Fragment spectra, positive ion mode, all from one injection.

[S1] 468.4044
> 138.0914 (100) C8H12NO+
> 94.0651 (60) C6H8N+
> 450.3941 (60) C28H52NO3+
ID: Tentative composition C28H54NO4+. (p = 0.83).

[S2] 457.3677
> 457.3678 (100) C30H49O3+ precursor
> 439.3567 (37) C30H47O2+
> 109.1011 (19) C8H13+
ID: Ion C30H49O3+, likely [M+H]+ of C30H48O3; structure open. (p = 0.80).
Ranked candidates for C30H48O3 [M+H]+: Bryonolic acid, CC1(C(=O)O)CCC2(C)CCC3(C)C4=C(CCC3(C)C2C1)C1(C)CCC(O)C(C)(C)C1CC4, p=0.18; other, p=0.82

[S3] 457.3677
> 457.3679 (100) C30H49O3+ precursor
> 439.3561 (29) C30H47O2+
> 109.1012 (24) C8H13+
ID: Ion C30H49O3+, likely [M+H]+ of C30H48O3; structure open. (p = 0.80).
Ranked candidates for C30H48O3 [M+H]+: Bryonolic acid, CC1(C(=O)O)CCC2(C)CCC3(C)C4=C(CCC3(C)C2C1)C1(C)CCC(O)C(C)(C)C1CC4, p=0.18; other, p=0.82

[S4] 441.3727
> 441.3727 (100) C30H49O2+ precursor
> 423.3621 (48) C30H47O+
> 424.3649 (17)
ID: Ion C30H49O2+, likely [M+H]+ of C30H48O2; structure open. (p = 0.72).

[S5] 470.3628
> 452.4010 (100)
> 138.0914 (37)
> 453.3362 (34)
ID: Ion formula C30H48NO3+; adduct and structure open. This scan alone may not settle the call. Some main peaks are unassigned, so the spectrum may be mixed.

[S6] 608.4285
> 439.3782 (100) C27H51O4+
> 608.4318 (40) C31H63NO8P+ precursor
> 170.0578 (30) C4H13NO4P+
ID: Ion C31H63NO8P+, likely [M+H]+ of C31H62NO8P; structure open. Class: Glycerophospholipids. (p = 0.99).
Ranked candidates for C31H62NO8P [M+H]+: CCCCCCCCCCCC(=O)OCC(COP(=O)(O)OCCN(C)C)OC(=O)CCCCCCCCCCC, p=0.30; other, p=0.70

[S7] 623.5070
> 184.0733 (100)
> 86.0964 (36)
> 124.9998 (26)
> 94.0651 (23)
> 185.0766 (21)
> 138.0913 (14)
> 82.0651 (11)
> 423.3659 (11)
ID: Fragments with one fitting formula: 138.0913 C8H12NO+, 94.0651 C6H8N+, 86.0964 C5H12N+, 82.0651 C5H8N+. No confident formula. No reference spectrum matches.

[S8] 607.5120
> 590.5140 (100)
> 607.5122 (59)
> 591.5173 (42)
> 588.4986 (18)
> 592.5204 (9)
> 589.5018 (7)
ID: Ion formula C37H68NO5+; adduct and structure open. The selected precursor is its M+1 isotope peak.

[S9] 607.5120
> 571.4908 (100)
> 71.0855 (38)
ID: Ion formula C37H68NO5+; adduct and structure open. The selected precursor is its M+1 isotope peak.

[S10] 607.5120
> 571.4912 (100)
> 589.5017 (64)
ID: Ion formula C37H68NO5+; adduct and structure open. The selected precursor is its M+1 isotope peak.

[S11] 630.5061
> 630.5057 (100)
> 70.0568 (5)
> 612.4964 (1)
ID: Tentative composition C37H69NNaO5+.

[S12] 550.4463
> 94.0651 (100) C6H8N+
> 220.1332 (66) C13H18NO2+
> 82.0651 (45) C5H8N+
> 532.4359 (41) C33H58NO4+
ID: Tentative composition C33H60NO5+. (p = 0.63).

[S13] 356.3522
> 356.3525 (100) C22H46NO2+ precursor
> 62.0601 (64) C2H8NO+
> 339.3255 (8) C22H43O2+
> 57.0699 (4) C4H9+
ID: Likely Arachidoyl Ethanolamide, CCCCCCCCCCCCCCCCCCCC(=O)NCCO or a close isomer (C22H45NO2, [M+H]+). Class: Organonitrogen compounds. (p = 0.79).
Ranked candidates for C22H45NO2 [M+H]+: Arachidoyl Ethanolamide, CCCCCCCCCCCCCCCCCCCC(=O)NCCO, p=0.79; N-(2-hydroxyethyl)-3,7,11,15-tetramethylhexadecanamide, CC(C)CCCC(C)CCCC(C)CCCC(C)CC(=O)NCCO, p=0.06; other, p=0.15

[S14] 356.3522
> 356.3526 (100) C22H46NO2+ precursor
> 62.0601 (77) C2H8NO+
> 339.3255 (8) C22H43O2+
ID: Likely Arachidoyl Ethanolamide, CCCCCCCCCCCCCCCCCCCC(=O)NCCO or a close isomer (C22H45NO2, [M+H]+). Class: Organonitrogen compounds. (p = 0.78).
Ranked candidates for C22H45NO2 [M+H]+: Arachidoyl Ethanolamide, CCCCCCCCCCCCCCCCCCCC(=O)NCCO, p=0.78; N-(2-hydroxyethyl)-3,7,11,15-tetramethylhexadecanamide, CC(C)CCCC(C)CCCC(C)CCCC(C)CC(=O)NCCO, p=0.06; other, p=0.16

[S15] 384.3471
> 90.0549 (100) C3H8NO2+
> 57.0699 (51) C4H9+
> 384.3466 (50) C23H46NO3+ precursor
ID: Ion C23H46NO3+, likely [M+H]+ of C23H45NO3; structure open. Class: Carboxylic acids and derivatives. (p = 0.71).
